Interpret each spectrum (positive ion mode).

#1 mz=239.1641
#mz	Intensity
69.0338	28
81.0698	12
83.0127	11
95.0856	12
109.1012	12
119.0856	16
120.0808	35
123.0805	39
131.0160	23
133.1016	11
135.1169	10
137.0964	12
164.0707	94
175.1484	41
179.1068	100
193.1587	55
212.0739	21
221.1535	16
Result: Mass differences fit H2O to 221.1535, CH2O2 to 193.1587, CH2O2 + H2O to 175.1484. Small ions: 137.0964 C9H13O+, 135.1169 C10H15+, 133.1016 C10H13+, 123.0805 C8H11O+, 119.0856 C9H11+, 109.1012 C8H13+, 95.0856 C7H11+, 83.0127 C4H3O2+, 81.0698 C6H9+, 69.0338 C4H5O+. Retention time: 175 s.

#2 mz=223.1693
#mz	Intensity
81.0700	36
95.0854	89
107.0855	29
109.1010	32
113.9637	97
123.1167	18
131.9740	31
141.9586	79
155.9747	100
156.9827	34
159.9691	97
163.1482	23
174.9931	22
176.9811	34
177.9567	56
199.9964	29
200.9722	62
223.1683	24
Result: The ion is C14H23O2+. A better scan would help confirm this. Some main peaks are unassigned, so the spectrum may be mixed. Retention time: 183 s.

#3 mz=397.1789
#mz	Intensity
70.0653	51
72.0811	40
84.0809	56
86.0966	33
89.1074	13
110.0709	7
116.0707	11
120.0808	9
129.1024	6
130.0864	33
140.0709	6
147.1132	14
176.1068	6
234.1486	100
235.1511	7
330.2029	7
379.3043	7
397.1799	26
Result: Candidate ion formulas, none certain: C19H29N2O5S+, score 0.21. Small ions: 140.0709 C7H10NO2+, 130.0864 C6H12NO2+, 129.1024 C6H13N2O+, 120.0808 C8H10N+, 116.0707 C5H10NO2+, 110.0709 C5H8N3+, 89.1074 C4H13N2+, 86.0966 C5H12N+, 84.0809 C5H10N+, 72.0811 C4H10N+, 70.0653 C4H8N+. Retention time: 176 s.

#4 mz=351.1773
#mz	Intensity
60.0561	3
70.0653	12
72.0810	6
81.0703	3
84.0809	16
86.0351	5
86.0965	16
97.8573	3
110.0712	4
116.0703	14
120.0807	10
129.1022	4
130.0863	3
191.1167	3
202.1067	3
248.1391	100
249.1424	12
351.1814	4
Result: Small ions: 120.0807 C8H10N+, 116.0703 C5H10NO2+, 86.0965 C5H12N+, 84.0809 C5H10N+, 72.0810 C4H10N+, 70.0653 C4H8N+. Retention time: 173 s.

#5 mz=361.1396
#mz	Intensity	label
70.0656	23	C4H8N+
72.0812	18	C4H10N+
84.0810	24	C5H10N+
86.0965	67	C5H12N+
107.0491	15	C7H7O+
110.0715	17
116.0705	17	C5H10NO2+
131.0495	18	C9H7O+
156.0768	31
212.1072	31	C14H14NO+ (C4H7NO5 lost)
256.0967	60	C15H14NO3+ (C3H7NO3 lost)
258.1117	44	C15H16NO3+ (C3H5NO3 lost)
283.1072	27	C16H15N2O3+ (C2H6O3 lost)
284.0912	100	C16H14NO4+ (C2H7NO2 lost)
298.1074	22	C17H16NO4+ (CH5NO2 lost)
301.1173	51	C16H17N2O4+ (C2H4O2 lost)
308.0919	45	C18H14NO4+ (2 H2O + NH3 lost)
326.1024	85	C18H16NO5+ (H2O + NH3 lost)
Result: Best ion formula, uncertain: C18H21N2O6+. A better scan would help confirm this. Retention time: 177 s.

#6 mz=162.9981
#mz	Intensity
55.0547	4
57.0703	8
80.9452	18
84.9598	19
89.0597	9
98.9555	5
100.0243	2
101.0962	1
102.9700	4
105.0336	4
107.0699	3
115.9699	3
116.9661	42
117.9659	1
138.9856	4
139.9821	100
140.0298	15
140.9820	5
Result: Reads as inorganic or metal-containing ion. Retention time: 172 s.

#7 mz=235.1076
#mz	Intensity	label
118.0861	1
145.0287	1
145.0760	1
147.0916	11	C9H11N2+ (C3H4O3 lost)
161.1074	3	C10H13N2+ (C2H2O3 lost)
173.0703	3	C10H9N2O+ (C2H6O2 lost)
177.0547	3	C10H9O3+ (C2H6N2 lost)
179.1067	1
189.1022	10	C11H13N2O+ (CH2O2 lost)
191.0814	48	C10H11N2O2+ (C2H4O lost)
192.0852	3
207.1126	1
217.0973	66	C12H13N2O2+ (H2O lost)
218.1005	5
235.1076	100	C12H15N2O3+ (precursor)
Result: Tentatively 4-(2-hydroxyethyl)-6,7-dimethyl-1H-quinoxaline-2,3-dione, Cc1cc2[nH]c(=O)c(=O)n(CCO)c2cc1C (C12H14N2O3, [M+H]+). Retention time: 173 s.
Ranked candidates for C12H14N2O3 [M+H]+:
  0.56 4-(2-hydroxyethyl)-6,7-dimethyl-1H-quinoxaline-2,3-dione, Cc1cc2[nH]c(=O)c(=O)n(CCO)c2cc1C
  0.44 not listed

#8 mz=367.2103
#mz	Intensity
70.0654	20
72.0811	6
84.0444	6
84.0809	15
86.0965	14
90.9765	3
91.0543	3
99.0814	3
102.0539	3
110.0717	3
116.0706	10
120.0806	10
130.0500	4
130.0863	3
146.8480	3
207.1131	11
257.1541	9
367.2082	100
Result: Small ions: 130.0863 C6H12NO2+, 130.0500 C5H8NO3+, 120.0806 C8H10N+, 116.0706 C5H10NO2+, 91.0543 C7H7+, 86.0965 C5H12N+, 84.0809 C5H10N+, 84.0444 C4H6NO+, 72.0811 C4H10N+, 70.0654 C4H8N+. Retention time: 178 s.

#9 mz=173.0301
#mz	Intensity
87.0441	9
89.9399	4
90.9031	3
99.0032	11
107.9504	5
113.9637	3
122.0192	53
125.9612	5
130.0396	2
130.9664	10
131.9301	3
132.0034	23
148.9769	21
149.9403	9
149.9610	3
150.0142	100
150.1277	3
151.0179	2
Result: Reads as inorganic or metal-containing ion. A better scan would help confirm this. Retention time: 171 s.

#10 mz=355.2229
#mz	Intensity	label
70.0654	16	C4H8N+
72.0811	4
82.0652	72	C5H8N+
84.0808	100	C5H10N+
86.0964	13	C5H12N+
98.0600	12	C5H8NO+
116.0706	10	C5H10NO2+
120.0813	3
130.0864	22	C6H12NO2+
167.1546	3
208.1333	9	C12H18NO2+ (C6H13NO3 lost)
210.1489	4	C12H20NO2+ (C6H11NO3 lost)
274.1801	7	C17H24NO2+ (CH7NO3 lost)
291.2065	25	C17H27N2O2+ (CH2O2 + H2O lost)
308.8995	7
309.2168	39	C17H29N2O3+ (CH2O2 lost)
337.2107	3
355.2229	75	C18H31N2O5+ (precursor)
Result: Likely formula C18H30N2O5 ([M+H]+, ion C18H31N2O5+). A better scan would help confirm this. Retention time: 172 s.

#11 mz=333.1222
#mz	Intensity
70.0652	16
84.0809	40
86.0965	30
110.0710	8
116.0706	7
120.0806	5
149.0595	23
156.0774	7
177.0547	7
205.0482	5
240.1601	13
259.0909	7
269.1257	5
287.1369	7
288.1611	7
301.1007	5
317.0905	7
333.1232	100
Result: Best ion formula, uncertain: C20H17N2O3+. A better scan would help confirm this. Retention time: 176 s.

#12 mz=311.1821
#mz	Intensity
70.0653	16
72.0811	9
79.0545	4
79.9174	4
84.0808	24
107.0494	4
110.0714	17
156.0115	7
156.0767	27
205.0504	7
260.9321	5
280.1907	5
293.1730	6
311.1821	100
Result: Candidate ion formulas, none certain: C13H23N6O3+, score 0.84. If C13H23N6O3+: fragment formulas: 293.1730 C13H21N6O2+, 156.0767 C6H10N3O2+, 110.0714 C5H8N3+, 107.0494 C7H7O+, 84.0808 C5H10N+, 79.0545 C6H7+, 72.0811 C4H10N+, 70.0653 C4H8N+. Mass differences fit H2O to 293.1730. Retention time: 183 s.

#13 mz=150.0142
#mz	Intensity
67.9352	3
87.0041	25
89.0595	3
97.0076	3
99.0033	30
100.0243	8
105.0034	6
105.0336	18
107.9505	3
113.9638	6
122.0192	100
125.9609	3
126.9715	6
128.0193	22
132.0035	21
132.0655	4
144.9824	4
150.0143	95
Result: Mass differences fit H2O to 132.0035, CO to 122.0192. Retention time: 181 s.

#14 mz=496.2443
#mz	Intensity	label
70.0654	100	C4H8N+
72.0810	14	C4H10N+
84.0807	7	C5H10N+
86.0964	23	C5H12N+
112.1119	7	C7H14N+
130.0497	9	C5H8NO3+
136.0759	17	C8H10NO+
147.0762	8	C5H11N2O3+
149.0595	16	C9H9O2+
173.1289	8	C8H17N2O2+
175.0389	16	C10H7O3+
207.1126	7	C11H15N2O2+
263.1388	61	C14H19N2O3+
325.1067	13	C19H17O5+ (C8H17N3O lost)
351.0867	12	C20H15O6+ (C7H19N3 lost)
408.1437	40	C23H22NO6+ (C4H12N2 lost)
409.1467	7
496.2439	97	C27H34N3O6+ (precursor)
Result: Likely formula C27H33N3O6 ([M+H]+, ion C27H34N3O6+). A better scan would help confirm this. Retention time: 179 s.
Ranked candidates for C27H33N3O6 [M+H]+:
  0.06 COc1ccc2cc1Oc1cc(cc(OC)c1O)C=CC(=O)NCCCCNCCCNC(=O)C=C2
  0.04 COc1cc2ccc1Oc1cc(cc(OC)c1O)C=CC(=O)NCCCCNCCCNC(=O)C=C2 (in silico)
  0.03 COc1c2ccc(c1OC)Oc1cc(ccc1O)C=CC(=O)NCCCNCCCCNC(=O)C=C2
  0.87 not listed

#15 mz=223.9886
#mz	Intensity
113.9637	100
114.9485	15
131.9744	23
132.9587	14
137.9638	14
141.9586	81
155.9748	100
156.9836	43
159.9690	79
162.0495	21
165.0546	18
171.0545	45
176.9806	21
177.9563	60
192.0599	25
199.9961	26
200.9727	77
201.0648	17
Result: Reads as inorganic or metal-containing ion. Retention time: 172 s.

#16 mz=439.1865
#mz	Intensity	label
70.0652	8	C4H8N+
72.0810	51	C4H10N+
84.0809	7	C5H10N+
86.0964	8	C5H12N+
147.0439	20	C9H7O2+
201.0544	100	C12H9O3+
202.0580	7
204.1021	20	C12H14NO2+
206.1173	6	C12H16NO2+
256.0602	73	C14H10NO4+ (C10H17NO2 lost)
291.0659	8	C18H11O4+ (C6H16N2O2 lost)
292.2001	6
294.2169	7
298.1063	27	C17H16NO4+ (C7H11NO2 lost)
315.1330	8	C17H19N2O4+ (C7H8O2 lost)
323.0911	58	C19H15O5+ (C5H12N2O lost)
422.1593	41	C24H24NO6+ (NH3 lost)
439.1860	86	C24H27N2O6+ (precursor)
Result: Likely formula C24H26N2O6 ([M+H]+, ion C24H27N2O6+). Retention time: 179 s.

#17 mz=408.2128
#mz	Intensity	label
70.0654	14	C4H8N+
72.0811	12	C4H10N+
84.0444	10	C4H6NO+
84.0808	16	C5H10N+
86.0965	100	C5H12N+
87.1000	3
102.0550	11	C4H8NO2+
116.0705	9	C5H10NO2+
120.0810	28	C8H10N+
129.1022	5	C6H13N2O+
132.1013	4
136.0759	26	C8H10NO+
166.0864	14	C9H12NO2+
215.1391	35	C10H19N2O3+ (C10H11NO3 lost)
243.1328	19	C11H19N2O4+ (C9H11NO2 lost)
249.1592	9	C14H21N2O2+ (C6H9NO4 lost)
277.1179	8	C14H17N2O4+ (C6H13NO2 lost)
295.1671	3
Result: [M+H]+ of C20H29N3O6; a weak lead is Glu-Ile-Phe, CCC(C)C(NC(=O)C(N)CCC(=O)O)C(=O)NC(Cc1ccccc1)C(=O)O or something close to it. Class: Polypeptides. Retention time: 179 s.
Ranked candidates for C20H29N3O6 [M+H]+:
  0.10 Glu-Phe-Ile, CCC(C)C(NC(=O)C(Cc1ccccc1)NC(=O)C(N)CCC(=O)O)C(=O)O
  0.07 Glu-Ile-Phe, CCC(C)C(NC(=O)C(N)CCC(=O)O)C(=O)NC(Cc1ccccc1)C(=O)O
  0.83 not listed

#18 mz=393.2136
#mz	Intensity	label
69.0702	10	C5H9+
70.0655	38	C4H8N+
72.0810	12	C4H10N+
84.0809	42	C5H10N+
86.0966	67	C5H12N+
105.0697	9	C8H9+
110.0714	12	C5H8N3+
116.0704	8	C5H10NO2+
119.0728	9
120.0809	100	C8H10N+
130.0650	14	C9H8N+
130.0860	11	C6H12NO2+
136.0759	12	C8H10NO+
149.0233	14	C8H5O3+
166.0868	9	C9H12NO2+
201.1235	43	C9H17N2O3+ (C10H12N2O2 lost)
217.0972	26	C12H13N2O2+ (C7H16N2O3 lost)
234.1250	48	C14H18O3+•
Result: Likely formula C19H28N4O5 ([M+H]+, ion C19H29N4O5+). Class: Polypeptides. A better scan would help confirm this. Retention time: 178 s.
Ranked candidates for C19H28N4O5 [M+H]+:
  0.10 Phe-Asn-Ile, CCC(C)C(NC(=O)C(CC(N)=O)NC(=O)C(N)Cc1ccccc1)C(=O)O
  0.04 Phe-Asn-Leu, CC(C)CC(NC(=O)C(CC(N)=O)NC(=O)C(N)Cc1ccccc1)C(=O)O
  0.86 not listed

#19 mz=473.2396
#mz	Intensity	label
70.0654	7	C4H8N+
72.0810	24	C4H10N+
84.0807	5	C5H10N+
86.0964	19	C5H12N+
114.1026	20	C5H12N3+
115.0866	15	C5H11N2O+
185.1644	8	C10H21N2O+
219.0650	6	C12H11O4+
243.1341	10	C11H19N2O4+
255.1017	14	C16H15O3+
297.1112	11	C18H17O4+ (C6H16N4O2 lost)
367.2022	7	C22H27N2O3+ (C2H6N2O3 lost)
368.1845	13	C22H26NO4+ (C2H7N3O2 lost)
395.1966	5	C23H27N2O4+ (CH6N2O2 lost)
396.1797	13	C23H26NO5+ (CH7N3O lost)
410.2083	9	C23H28N3O4+ (CH5NO2 lost)
438.2029	10	C24H28N3O5+ (H2O + NH3 lost)
473.2392	100	C24H33N4O6+ (precursor)
Result: Likely formula C24H32N4O6 ([M+H]+, ion C24H33N4O6+). A better scan would help confirm this. Retention time: 176 s.

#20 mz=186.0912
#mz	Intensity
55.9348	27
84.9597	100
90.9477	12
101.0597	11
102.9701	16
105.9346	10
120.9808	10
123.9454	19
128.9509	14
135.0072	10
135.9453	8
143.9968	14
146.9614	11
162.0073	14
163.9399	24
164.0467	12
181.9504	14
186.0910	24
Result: The ion is C12H12NO+. May be an in-source fragment. Some main peaks are unassigned, so the spectrum may be mixed. Retention time: 171 s.

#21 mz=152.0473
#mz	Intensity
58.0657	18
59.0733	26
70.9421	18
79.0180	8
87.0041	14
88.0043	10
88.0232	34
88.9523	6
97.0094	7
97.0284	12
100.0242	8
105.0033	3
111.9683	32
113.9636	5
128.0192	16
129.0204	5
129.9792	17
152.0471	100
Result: Best ion formula, uncertain: C6H11KNO+. Another ion of the same compound would help confirm this. Retention time: 172 s.

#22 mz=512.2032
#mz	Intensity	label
70.0655	28	C4H8N+
72.0812	5	C4H10N+
84.0808	10	C5H10N+
86.0965	34	C5H12N+
116.0705	23	C5H10NO2+
140.0705	36	C7H10NO2+
148.0758	40	C9H10NO+
261.1224	7	C14H17N2O3+
267.1129	19	C16H15N2O2+
287.1387	54	C16H19N2O3+
299.1379	21	C17H19N2O3+
309.1224	6	C18H17N2O3+
327.1335	100	C18H19N2O4+ (C8H11NO4 lost)
328.1356	9
353.1129	19	C19H17N2O5+ (C7H13NO3 lost)
391.7417	6
468.2133	10	C25H30N3O6+ (CO2 lost)
494.1880	6
Result: Best ion formula, uncertain: C26H30N3O8+. Retention time: 175 s.

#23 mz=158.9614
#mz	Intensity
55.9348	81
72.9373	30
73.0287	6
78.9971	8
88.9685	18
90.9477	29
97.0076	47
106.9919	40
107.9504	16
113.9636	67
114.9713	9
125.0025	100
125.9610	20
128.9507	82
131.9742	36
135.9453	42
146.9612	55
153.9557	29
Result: Reads as inorganic or metal-containing ion. Retention time: 177 s.

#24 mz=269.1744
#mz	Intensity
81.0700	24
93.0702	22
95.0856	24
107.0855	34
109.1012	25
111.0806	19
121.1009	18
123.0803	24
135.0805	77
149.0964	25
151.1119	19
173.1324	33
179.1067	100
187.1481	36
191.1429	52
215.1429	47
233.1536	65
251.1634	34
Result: Mass differences fit H2O to 251.1634, 2 H2O to 233.1536, 3 H2O to 215.1429. Small ions: 151.1119 C10H15O+, 149.0964 C10H13O+, 135.0805 C9H11O+, 121.1009 C9H13+, 111.0806 C7H11O+, 109.1012 C8H13+, 107.0855 C8H11+, 95.0856 C7H11+, 93.0702 C7H9+, 81.0700 C6H9+. Retention time: 177 s.

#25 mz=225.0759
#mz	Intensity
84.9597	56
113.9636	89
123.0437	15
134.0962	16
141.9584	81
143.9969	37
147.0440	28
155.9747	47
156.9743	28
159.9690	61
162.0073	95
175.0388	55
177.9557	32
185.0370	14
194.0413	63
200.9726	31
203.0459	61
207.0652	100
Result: The ion is C11H13O5+. A better scan would help confirm this. Some main peaks are unassigned, so the spectrum may be mixed. Retention time: 179 s.

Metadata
Organism: Mus musculus
Instrument: Q Exactive
Preparation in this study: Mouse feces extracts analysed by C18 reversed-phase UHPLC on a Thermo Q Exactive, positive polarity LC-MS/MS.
Material: feces
Medium: normal chow diet
Genotype: wild type
Dataset: SEED - Fpr1
MassIVE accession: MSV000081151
